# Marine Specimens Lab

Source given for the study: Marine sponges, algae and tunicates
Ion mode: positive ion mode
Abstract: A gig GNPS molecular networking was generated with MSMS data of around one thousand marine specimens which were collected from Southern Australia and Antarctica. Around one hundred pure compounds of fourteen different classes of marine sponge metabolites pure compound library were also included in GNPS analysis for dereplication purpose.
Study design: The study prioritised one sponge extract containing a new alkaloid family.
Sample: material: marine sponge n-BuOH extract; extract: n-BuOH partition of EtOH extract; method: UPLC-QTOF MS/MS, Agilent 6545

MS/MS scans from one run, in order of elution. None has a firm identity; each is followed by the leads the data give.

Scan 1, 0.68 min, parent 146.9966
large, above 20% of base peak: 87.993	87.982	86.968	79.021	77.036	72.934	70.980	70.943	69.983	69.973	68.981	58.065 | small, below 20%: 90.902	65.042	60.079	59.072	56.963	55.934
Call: Likely inorganic or metal-containing ion. A better scan would help confirm this.

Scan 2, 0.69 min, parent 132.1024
large, above 20% of base peak: 58.065 [C3H8N+ (loss of C3H6O2)] | small, below 20%: 104.051	91.053	78.931	77.039	72.937	71.931	59.069	57.943	56.941	56.049	55.935	53.940
Call: Likely formula C6H13NO2 ([M+H]+, ion C6H14NO2+).

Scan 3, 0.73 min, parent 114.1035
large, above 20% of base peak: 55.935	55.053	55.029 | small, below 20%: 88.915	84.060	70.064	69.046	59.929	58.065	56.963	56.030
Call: By mass alone: 69.046 C3H5N2+, 58.065 C3H8N+, 55.053 C4H7+, 55.029 C2H3N2+. Formula: undetermined. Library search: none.

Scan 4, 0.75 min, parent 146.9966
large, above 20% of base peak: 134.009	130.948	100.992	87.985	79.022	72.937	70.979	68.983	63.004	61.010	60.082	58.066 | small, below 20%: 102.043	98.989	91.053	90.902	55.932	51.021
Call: Likely inorganic or metal-containing ion. A better scan would help confirm this.

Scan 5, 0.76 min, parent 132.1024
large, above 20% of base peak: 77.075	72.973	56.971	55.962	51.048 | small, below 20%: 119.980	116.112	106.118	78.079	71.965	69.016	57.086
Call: Tentative composition C6H14NO2+. A better scan would help confirm this. Some main peaks are unassigned, so the spectrum may be mixed.

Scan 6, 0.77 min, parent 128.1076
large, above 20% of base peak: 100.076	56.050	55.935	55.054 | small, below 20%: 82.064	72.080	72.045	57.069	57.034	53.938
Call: Precursor loses C2H4 to 100.076, C4H8 to 72.045. By mass alone: 72.080 C4H10N+, 72.045 C3H6NO+, 57.069 C4H9+, 57.034 C3H5O+, 56.050 C3H6N+, 55.054 C4H7+. Tentative formulas, best first: C7H14NO+ 0.35. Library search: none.

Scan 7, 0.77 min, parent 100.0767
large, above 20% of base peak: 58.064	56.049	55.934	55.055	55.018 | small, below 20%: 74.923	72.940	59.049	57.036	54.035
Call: Precursor loses CH3NO to 55.055, C2H7N to 55.018, C2H6O to 54.035. By mass alone: 59.049 C3H7O+, 58.064 C3H8N+, 56.049 C3H6N+, 55.055 C4H7+, 55.018 C3H3O+, 54.035 C3H4N+. Formula: undetermined. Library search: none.

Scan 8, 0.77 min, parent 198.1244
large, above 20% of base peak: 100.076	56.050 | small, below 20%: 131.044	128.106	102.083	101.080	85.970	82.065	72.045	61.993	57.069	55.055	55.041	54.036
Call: By mass alone: 82.065 C5H8N+, 56.050 C3H6N+, 55.055 C4H7+. Tentative formulas, best first: C7H21NO3P+ 0.40. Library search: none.

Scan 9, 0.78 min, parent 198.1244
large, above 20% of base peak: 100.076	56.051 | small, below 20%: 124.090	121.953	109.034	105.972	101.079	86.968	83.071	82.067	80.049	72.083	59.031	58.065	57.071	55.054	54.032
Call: Tentative formulas, best first: C7H21NO3P+ 0.51. If C7H21NO3P+: fragments: 58.065 C3H8N+, 56.051 C3H6N+, 55.054 C4H7+. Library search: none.

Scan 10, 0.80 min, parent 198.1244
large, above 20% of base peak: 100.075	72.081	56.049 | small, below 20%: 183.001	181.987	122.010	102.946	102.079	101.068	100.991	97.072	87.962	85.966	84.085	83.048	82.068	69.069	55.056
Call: Tentative composition C12H17NNa+. This ion alone may not settle the call. Some main peaks are unassigned, so the spectrum may be mixed.

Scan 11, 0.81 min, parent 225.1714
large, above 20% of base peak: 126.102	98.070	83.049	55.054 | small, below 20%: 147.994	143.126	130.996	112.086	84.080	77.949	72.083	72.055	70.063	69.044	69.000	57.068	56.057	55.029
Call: By mass alone: 84.080 C5H10N+, 72.055 C2H6N3+, 69.044 C3H5N2+. Tentative formulas, best first: C11H21N4O+ 0.12. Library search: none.

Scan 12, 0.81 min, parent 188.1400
large, above 20% of base peak: 55.055 [C4H7+] | small, below 20%: 139.870	130.064	100.075 [C5H10NO+ (loss of C3H8N2O)]	85.027	72.045 [C3H6NO+]	59.050 [C3H7O+]	57.071 [C4H9+]	54.034 [C3H4N+]
Call: Likely formula C8H17N3O2 ([M+H]+, ion C8H18N3O2+). A better scan would help confirm this.

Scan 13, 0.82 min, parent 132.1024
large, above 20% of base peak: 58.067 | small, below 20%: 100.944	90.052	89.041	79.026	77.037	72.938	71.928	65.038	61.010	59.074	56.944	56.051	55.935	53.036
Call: Tentative composition C6H14NO2+. A better scan would help confirm this.

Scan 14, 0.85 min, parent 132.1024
large, above 20% of base peak: 58.066 [C3H8N+ (loss of C3H6O2)] | small, below 20%: 102.954	100.934	89.037	79.023	72.937	59.072	57.058	55.936	51.024
Call: Likely formula C6H13NO2 ([M+H]+, ion C6H14NO2+). Likely class: Carboxylic acids and derivatives.

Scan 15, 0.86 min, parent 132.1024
large, above 20% of base peak: 58.065 [C3H8N+ (loss of C3H6O2)]	56.943 | small, below 20%: 89.036	78.034	77.037	73.025	72.938	70.940	60.080 [C3H10N+ (loss of C3H4O2)]	59.072	55.934	55.016	54.946	52.939
Call: Likely formula C6H13NO2 ([M+H]+, ion C6H14NO2+).

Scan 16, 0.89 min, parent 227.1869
large, above 20% of base peak: 83.050 [C5H7O+]	55.054 [C4H7+] | small, below 20%: 160.041	152.001	138.127 [C9H16N+ (loss of C2H7N3O)]	129.067	128.120	119.056	111.092 [C6H11N2+]	102.930	86.969	86.099	82.012	72.057	69.070 [C5H9+]	67.051	56.059	53.038 [C4H5+]
Call: Likely formula C11H22N4O ([M+H]+, ion C11H23N4O+). A better scan would help confirm this.

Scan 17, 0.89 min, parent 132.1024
large, above 20% of base peak: 58.065 [C3H8N+ (loss of C3H6O2)]	55.933 | small, below 20%: 118.062	102.954	89.038	77.038	72.938	71.927	63.022 [C5H3+ (loss of CH11NO2)]	60.083	59.072	57.935	56.945	55.018 [C3H3O+ (loss of C3H11NO)]	51.024 [C4H3+ (loss of C2H11NO2)]
Call: Likely formula C6H13NO2 ([M+H]+, ion C6H14NO2+).

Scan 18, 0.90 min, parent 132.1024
large, above 20% of base peak: 58.065 [C3H8N+ (loss of C3H6O2)] | small, below 20%: 92.052	77.039	73.028	72.936	71.929	64.029	63.997	61.010	60.076	59.072	58.039	56.963	56.941	55.935	51.020
Call: Likely formula C6H13NO2 ([M+H]+, ion C6H14NO2+).

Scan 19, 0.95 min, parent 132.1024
large, above 20% of base peak: 72.937	58.065 [C3H8N+ (loss of C3H6O2)] | small, below 20%: 118.059	77.041	70.940	68.980	63.998	61.010	59.074	56.964	56.049	55.935	54.945
Call: Likely formula C6H13NO2 ([M+H]+, ion C6H14NO2+).

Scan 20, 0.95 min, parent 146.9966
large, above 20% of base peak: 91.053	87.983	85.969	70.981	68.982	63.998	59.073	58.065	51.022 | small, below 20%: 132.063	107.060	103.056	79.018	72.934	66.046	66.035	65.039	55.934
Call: Likely inorganic or metal-containing ion. A better scan would help confirm this.

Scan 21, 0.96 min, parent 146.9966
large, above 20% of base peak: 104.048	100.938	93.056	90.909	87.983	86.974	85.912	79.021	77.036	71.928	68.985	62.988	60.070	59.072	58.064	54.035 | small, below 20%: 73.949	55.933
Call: Likely inorganic or metal-containing ion. A better scan would help confirm this.

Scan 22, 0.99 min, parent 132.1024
large, above 20% of base peak: 58.065 [C3H8N+ (loss of C3H6O2)] | small, below 20%: 100.935	91.055	77.038	72.936	70.958	63.995	59.070	56.942	55.980	55.934
Call: Likely formula C6H13NO2 ([M+H]+, ion C6H14NO2+). Likely class: Carboxylic acids and derivatives.

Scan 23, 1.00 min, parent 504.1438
large, above 20% of base peak: 140.118 [C7H14N3+]	58.065 [C3H8N+] | small, below 20%: 286.079	285.073	163.038 [C9H7O3+]	141.120	138.101	123.050	95.060 [C5H7N2+]	68.048	59.071
Call: Tentative composition C23H26N3O8S+.
Ranked candidates for C23H25N3O8S [M+H]+: CN(C)CCc1cn(C(c2ccc(O)c(O)c2)C2Oc3ccc(C=COS(=O)(=O)O)cc3O2)cn1 44%; none of these 56%

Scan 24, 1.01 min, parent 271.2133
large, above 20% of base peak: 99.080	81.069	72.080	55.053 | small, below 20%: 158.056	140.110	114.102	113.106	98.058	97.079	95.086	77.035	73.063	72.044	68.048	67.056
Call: By mass alone: 95.086 C7H11+, 72.080 C4H10N+, 55.053 C4H7+. Tentative formulas, best first: C13H27N4O2+ 0.12. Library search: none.

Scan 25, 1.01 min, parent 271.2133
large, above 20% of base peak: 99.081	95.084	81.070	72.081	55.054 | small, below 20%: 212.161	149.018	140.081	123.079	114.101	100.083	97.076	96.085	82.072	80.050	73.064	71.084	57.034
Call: By mass alone: 114.101 C5H12N3+, 97.076 C5H9N2+, 80.050 C5H6N+, 72.081 C4H10N+, 57.034 C3H5O+, 55.054 C4H7+. Tentative formulas, best first: C13H27N4O2+ 0.09. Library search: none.
